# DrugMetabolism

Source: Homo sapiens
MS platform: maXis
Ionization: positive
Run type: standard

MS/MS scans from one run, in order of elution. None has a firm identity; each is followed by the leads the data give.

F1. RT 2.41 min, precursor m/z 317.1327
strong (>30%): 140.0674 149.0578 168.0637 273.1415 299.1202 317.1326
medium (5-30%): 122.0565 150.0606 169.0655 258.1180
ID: Neutral losses: H2O to 299.1202, CO2 to 273.1415.

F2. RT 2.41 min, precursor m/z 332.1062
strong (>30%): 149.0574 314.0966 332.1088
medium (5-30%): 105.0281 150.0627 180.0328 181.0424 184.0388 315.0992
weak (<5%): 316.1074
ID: Tentative composition C16H18N3O3S+. (p = 0.51).
Peak assignments: 105.0281 C2H5N2O3+; 181.0424 C8H9N2OS+; 184.0388 C11H6NO2+; 314.0966 C16H16N3O2S+ (loss of H2O); 332.1088 C16H18N3O3S+ precursor

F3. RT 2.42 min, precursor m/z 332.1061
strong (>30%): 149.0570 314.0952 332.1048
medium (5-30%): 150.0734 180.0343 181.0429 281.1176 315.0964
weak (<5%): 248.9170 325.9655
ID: Tentative composition C16H18N3O3S+. (p = 0.51).
Peak assignments: 181.0429 C8H9N2OS+; 314.0952 C16H16N3O2S+ (loss of H2O); 332.1048 C16H18N3O3S+ precursor

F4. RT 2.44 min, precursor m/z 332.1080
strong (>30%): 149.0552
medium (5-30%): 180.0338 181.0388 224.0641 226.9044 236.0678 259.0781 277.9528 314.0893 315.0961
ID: Tentative composition C16H18N3O3S+. This scan alone may not settle the call. Some main peaks are unassigned, so the spectrum may be mixed.

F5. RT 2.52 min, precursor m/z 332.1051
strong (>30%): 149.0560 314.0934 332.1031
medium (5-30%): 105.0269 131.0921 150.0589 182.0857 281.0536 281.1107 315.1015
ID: Tentative composition C16H18N3O3S+. This scan alone may not settle the call.

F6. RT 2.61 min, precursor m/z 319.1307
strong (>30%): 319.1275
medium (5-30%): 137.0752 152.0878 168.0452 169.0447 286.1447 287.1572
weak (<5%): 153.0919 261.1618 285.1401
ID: Composition C19H20NaO3+; not identified further. Another ion of the same compound would help confirm this.

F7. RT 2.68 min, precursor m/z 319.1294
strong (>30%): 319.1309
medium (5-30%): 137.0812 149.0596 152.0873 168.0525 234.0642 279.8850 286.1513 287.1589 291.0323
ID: Tentative composition C19H20NaO3+. Another ion of the same compound would help confirm this.

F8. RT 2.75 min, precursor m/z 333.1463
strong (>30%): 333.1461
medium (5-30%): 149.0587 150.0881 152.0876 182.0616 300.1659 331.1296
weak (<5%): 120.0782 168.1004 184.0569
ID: Tentative composition C20H22NaO3+. Another ion of the same compound would help confirm this.

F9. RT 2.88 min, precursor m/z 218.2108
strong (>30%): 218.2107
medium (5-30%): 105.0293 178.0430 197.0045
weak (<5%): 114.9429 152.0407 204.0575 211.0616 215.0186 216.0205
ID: Tentative composition C12H28NO2+. This scan alone may not settle the call.

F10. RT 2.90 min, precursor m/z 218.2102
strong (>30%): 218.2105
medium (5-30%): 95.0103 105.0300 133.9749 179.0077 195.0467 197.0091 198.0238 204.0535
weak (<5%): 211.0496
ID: Tentative composition C12H28NO2+. This scan alone may not settle the call.

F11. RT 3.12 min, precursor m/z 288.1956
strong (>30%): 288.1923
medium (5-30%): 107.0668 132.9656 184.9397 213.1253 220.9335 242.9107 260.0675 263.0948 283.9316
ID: Tentative composition C18H26NO2+. This scan alone may not settle the call.

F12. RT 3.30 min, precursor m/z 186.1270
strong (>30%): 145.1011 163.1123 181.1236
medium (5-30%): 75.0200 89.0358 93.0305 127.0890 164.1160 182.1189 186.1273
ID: Small ions: 145.1011 C11H13+.

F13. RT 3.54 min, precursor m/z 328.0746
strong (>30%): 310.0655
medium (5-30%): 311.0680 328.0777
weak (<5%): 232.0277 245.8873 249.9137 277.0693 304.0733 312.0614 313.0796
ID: Tentative formulas, best first: C16H14N3O3S+ (score 0.61, explains 57%). If right, neutral C16H13N3O3S, [M+H]+.

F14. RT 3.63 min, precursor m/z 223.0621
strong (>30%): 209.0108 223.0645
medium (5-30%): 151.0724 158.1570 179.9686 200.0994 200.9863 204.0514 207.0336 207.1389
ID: Likely siloxane background ion. This scan alone may not settle the call. (p = 0.93)

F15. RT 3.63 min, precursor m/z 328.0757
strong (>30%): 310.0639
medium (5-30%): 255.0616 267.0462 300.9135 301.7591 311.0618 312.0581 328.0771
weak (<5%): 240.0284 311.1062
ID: Neutral losses: H2O to 310.0639. Tentative formulas, best first: C12H14N3O8+ (score 0.63, explains 45%). If right, neutral C12H13N3O8, [M+H]+. If C12H14N3O8+: peaks explained: 310.0639 C12H12N3O7+, 255.0616 C10H11N2O6+.
